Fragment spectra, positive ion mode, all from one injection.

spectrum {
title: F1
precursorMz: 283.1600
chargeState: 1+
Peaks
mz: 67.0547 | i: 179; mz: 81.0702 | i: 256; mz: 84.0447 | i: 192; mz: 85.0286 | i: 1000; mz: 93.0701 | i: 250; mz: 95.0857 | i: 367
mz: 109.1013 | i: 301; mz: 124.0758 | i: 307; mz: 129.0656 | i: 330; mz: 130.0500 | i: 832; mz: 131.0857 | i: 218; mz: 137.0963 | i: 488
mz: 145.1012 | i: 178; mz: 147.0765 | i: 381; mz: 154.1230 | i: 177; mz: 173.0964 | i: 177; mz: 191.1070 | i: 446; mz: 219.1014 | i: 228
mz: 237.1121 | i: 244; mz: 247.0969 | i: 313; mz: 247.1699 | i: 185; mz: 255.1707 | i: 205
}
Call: Low-mass fragments fit 154.1230 C9H16NO+, 147.0765 C5H11N2O3+, 84.0447 C4H6NO+, 81.0702 C6H9+, 67.0547 C5H7+. Formula: undetermined. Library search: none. Observed at 2.9 min.

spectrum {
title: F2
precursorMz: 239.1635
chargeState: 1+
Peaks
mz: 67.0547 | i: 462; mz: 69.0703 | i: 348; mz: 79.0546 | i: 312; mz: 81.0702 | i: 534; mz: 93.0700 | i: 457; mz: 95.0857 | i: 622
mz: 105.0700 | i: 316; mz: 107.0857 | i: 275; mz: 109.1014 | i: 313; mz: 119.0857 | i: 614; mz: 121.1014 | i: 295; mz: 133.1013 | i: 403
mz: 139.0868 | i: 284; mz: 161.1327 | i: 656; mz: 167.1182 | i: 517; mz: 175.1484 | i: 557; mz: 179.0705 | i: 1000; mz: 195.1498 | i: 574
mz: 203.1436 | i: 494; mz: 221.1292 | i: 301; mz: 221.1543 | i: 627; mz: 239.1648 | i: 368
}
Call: Composition C14H23O3+; not identified further. Observed at 2.9 min.
Peak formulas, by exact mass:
67.0547 C5H7+
69.0703 C5H9+
79.0546 C6H7+
81.0702 C6H9+
93.0700 C7H9+
95.0857 C7H11+
105.0700 C8H9+
107.0857 C8H11+
109.1014 C8H13+
119.0857 C9H11+
121.1014 C9H13+
133.1013 C10H13+
161.1327 C12H17+ (loss of C2H6O3)
175.1484 C13H19+ (loss of CH2O2 + H2O)
203.1436 C14H19O+ (loss of 2 H2O)
221.1543 C14H21O2+ (loss of H2O)
239.1648 C14H23O3+ precursor

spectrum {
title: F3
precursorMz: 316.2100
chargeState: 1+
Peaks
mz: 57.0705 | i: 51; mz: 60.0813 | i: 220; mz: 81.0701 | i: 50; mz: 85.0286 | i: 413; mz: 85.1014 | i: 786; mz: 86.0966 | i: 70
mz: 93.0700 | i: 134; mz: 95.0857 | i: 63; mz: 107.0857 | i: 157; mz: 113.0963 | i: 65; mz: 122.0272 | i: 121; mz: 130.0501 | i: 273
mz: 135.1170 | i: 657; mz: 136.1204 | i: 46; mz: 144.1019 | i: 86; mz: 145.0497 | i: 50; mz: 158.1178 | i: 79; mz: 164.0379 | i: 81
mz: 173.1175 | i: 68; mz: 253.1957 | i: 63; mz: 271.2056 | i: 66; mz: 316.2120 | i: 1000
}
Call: A weak lead: CAR 9:1;O, C16H29NO5, [M+H]+. Observed at 2.9 min.
Peak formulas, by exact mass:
57.0705 C4H9+
60.0813 C3H10N+
81.0701 C6H9+
85.0286 C4H5O2+
85.1014 C6H13+
86.0966 C5H12N+
93.0700 C7H9+
95.0857 C7H11+
107.0857 C8H11+
113.0963 C7H13O+
130.0501 C5H8NO3+
135.1170 C10H15+
144.1019 C7H14NO2+
145.0497 C6H9O4+
158.1178 C8H16NO2+
173.1175 C9H17O3+
316.2120 C16H30NO5+ precursor

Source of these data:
Sample origin: Homo sapiens
Instrument: Q Exactive
Study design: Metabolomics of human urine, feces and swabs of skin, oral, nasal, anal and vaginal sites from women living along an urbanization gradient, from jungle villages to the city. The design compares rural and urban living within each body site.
Sample: clinical group: healthy; extract: methanol; method: C18 positive ESI, Q Exactive; material: urine
Study: Amerindians UrbanizationGradient
MassIVE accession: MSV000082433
